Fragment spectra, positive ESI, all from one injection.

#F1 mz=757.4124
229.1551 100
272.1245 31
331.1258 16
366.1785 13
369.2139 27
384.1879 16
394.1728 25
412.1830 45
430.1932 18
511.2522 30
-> Formula candidates: C37H61N2O14+ (score 0.34, explains 100%). It comes off at 171 s.

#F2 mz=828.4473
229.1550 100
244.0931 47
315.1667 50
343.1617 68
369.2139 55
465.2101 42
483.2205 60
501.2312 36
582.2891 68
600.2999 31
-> No annotation. It comes off at 171 s.

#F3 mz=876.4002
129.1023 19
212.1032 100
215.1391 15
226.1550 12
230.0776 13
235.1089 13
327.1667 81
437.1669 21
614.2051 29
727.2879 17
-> By mass alone: 129.1023 C6H13N2O+. It comes off at 172 s.

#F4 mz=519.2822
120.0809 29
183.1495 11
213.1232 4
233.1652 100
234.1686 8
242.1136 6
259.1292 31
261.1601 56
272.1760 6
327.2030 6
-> Ion C26H39N4O7+, likely [M+H]+ of C26H38N4O7; structure open. Estimated probability 0.88. It comes off at 179 s.
Assigned peaks: m/z 183.1495 C10H19N2O+ | m/z 213.1232 C10H17N2O3+ | m/z 233.1652 C14H21N2O+ | m/z 242.1136 C10H16N3O4+ | m/z 259.1292 C11H19N2O5+ | m/z 261.1601 C15H21N2O2+ | m/z 272.1760 C16H22N3O+ | m/z 327.2030 C15H27N4O4+

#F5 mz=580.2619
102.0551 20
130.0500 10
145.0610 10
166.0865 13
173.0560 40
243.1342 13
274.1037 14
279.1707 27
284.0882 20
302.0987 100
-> Best ion formula, uncertain: C26H38N5O10+. Estimated probability 0.78. It comes off at 180 s.
Candidates for C26H37N5O10 [M+H]+, with the chance of each: CC(C)CC(NC(=O)C(Cc1ccccc1)NC(=O)C(CC(=O)O)NC(=O)C(CC(=O)O)NC(=O)C(C)N)C(=O)O (in silico) (0.08) | CC(C)CC(NC(=O)C(CC(N)=O)NC(=O)C(CO)NC(=O)CCC(=O)O)C(=O)NC(Cc1ccccc1)C(=O)O (in silico) (0.04) | other (0.88)
Assigned peaks: m/z 102.0551 C4H8NO2+ | m/z 130.0500 C5H8NO3+ | m/z 145.0610 C5H9N2O3+ | m/z 166.0865 C9H12NO2+ | m/z 173.0560 C6H9N2O4+ | m/z 243.1342 C11H19N2O4+ | m/z 274.1037 C10H16N3O6+ | m/z 279.1707 C15H23N2O3+ | m/z 284.0882 C11H14N3O6+ | m/z 302.0987 C11H16N3O7+

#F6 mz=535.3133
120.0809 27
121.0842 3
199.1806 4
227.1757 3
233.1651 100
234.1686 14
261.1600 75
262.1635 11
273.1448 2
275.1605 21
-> Formula candidates: C27H43N4O7+ (score 0.10, explains 93%). It comes off at 203 s.

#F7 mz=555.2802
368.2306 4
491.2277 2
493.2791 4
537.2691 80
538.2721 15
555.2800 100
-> Best ion formula, uncertain: C27H40N4NaO7+. Another ion of the same compound would help confirm this. Estimated probability 0.76. It comes off at 215 s.
Assigned peaks: m/z 368.2306 C20H31N3NaO2+ | m/z 493.2791 C26H38N4NaO4+ loss of CH2O3 | m/z 537.2691 C27H38N4NaO6+ loss of H2O | m/z 555.2800 precursor

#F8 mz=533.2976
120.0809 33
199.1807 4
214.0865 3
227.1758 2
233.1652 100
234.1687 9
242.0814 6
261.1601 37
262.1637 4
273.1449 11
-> Best ion formula, uncertain: C27H41N4O7+. Estimated probability 0.80. It comes off at 218 s.
Assigned peaks: m/z 233.1652 C14H21N2O+ | m/z 242.0814 C14H12NO3+ | m/z 261.1601 C15H21N2O2+ | m/z 273.1449 C12H21N2O5+

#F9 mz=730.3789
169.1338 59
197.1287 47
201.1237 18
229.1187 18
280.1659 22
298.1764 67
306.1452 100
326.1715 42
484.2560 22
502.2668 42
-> By mass alone: 169.1338 C9H17N2O+. It comes off at 218 s.

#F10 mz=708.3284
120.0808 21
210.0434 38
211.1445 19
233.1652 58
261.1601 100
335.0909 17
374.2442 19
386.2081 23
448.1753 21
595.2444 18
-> Unassigned. It comes off at 224 s.

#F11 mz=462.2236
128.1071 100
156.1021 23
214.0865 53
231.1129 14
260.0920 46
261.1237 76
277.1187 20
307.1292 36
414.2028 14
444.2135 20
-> Ion C23H32N3O7+, likely [M+H]+ of C23H31N3O7; structure open. Estimated probability 0.78. It comes off at 224 s.
Assigned peaks: m/z 128.1071 C7H14NO+ | m/z 156.1021 C8H14NO2+ | m/z 214.0865 C13H12NO2+ | m/z 231.1129 C13H15N2O2+ | m/z 260.0920 C14H14NO4+ | m/z 261.1237 C14H17N2O3+ | m/z 277.1187 C14H17N2O4+ | m/z 307.1292 C15H19N2O5+ | m/z 414.2028 C22H28N3O5+ loss of CH4O2 | m/z 444.2135 C23H30N3O6+ loss of H2O

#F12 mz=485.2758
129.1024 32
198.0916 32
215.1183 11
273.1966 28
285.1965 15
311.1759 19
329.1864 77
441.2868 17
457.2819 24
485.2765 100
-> Ion C26H37N4O5+, likely [M+H]+ of C26H36N4O5; structure open. Estimated probability 0.71. It comes off at 228 s.
Assigned peaks: m/z 129.1024 C6H13N2O+ | m/z 198.0916 C13H12NO+ | m/z 215.1183 C13H15N2O+ | m/z 273.1966 C17H25N2O+ | m/z 285.1965 C18H25N2O+ | m/z 311.1759 C19H23N2O2+ | m/z 329.1864 C19H25N2O3+ | m/z 441.2868 C25H37N4O3+ loss of CO2 | m/z 457.2819 C25H37N4O4+ loss of CO | m/z 485.2765 precursor

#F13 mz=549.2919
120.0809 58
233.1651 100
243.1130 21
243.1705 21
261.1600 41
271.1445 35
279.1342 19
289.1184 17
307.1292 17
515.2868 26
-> Ion C27H41N4O8+, likely [M+H]+ of C27H40N4O8; structure open. Estimated probability 0.84. It comes off at 235 s.
Assigned peaks: m/z 233.1651 C14H21N2O+ | m/z 243.1130 C14H15N2O2+ | m/z 243.1705 C12H23N2O3+ | m/z 261.1600 C15H21N2O2+ | m/z 271.1445 C16H19N2O2+ | m/z 279.1342 C14H19N2O4+ | m/z 289.1184 C15H17N2O4+ | m/z 307.1292 C15H19N2O5+

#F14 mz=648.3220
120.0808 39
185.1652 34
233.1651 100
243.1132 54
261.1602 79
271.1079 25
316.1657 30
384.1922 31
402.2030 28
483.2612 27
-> Unassigned. It comes off at 243 s.

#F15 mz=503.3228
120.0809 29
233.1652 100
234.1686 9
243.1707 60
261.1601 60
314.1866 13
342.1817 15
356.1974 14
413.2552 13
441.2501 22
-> Ion C27H43N4O5+, likely [M+H]+ of C27H42N4O5; structure open. Estimated probability 0.86. It comes off at 245 s.
Assigned peaks: m/z 233.1652 C14H21N2O+ | m/z 243.1707 C12H23N2O3+ | m/z 261.1601 C15H21N2O2+ | m/z 314.1866 C18H24N3O2+ | m/z 342.1817 C19H24N3O3+ | m/z 356.1974 C20H26N3O3+ | m/z 413.2552 C23H33N4O3+ loss of C4H10O2 | m/z 441.2501 C24H33N4O4+ loss of C3H10O

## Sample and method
Organism: Streptomyces sp.
Instrument: Q Exactive
Extract: methanol
Method: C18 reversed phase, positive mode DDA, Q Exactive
Medium: ISP-2 agar
Material: culture extract
Time: 14 days
Project: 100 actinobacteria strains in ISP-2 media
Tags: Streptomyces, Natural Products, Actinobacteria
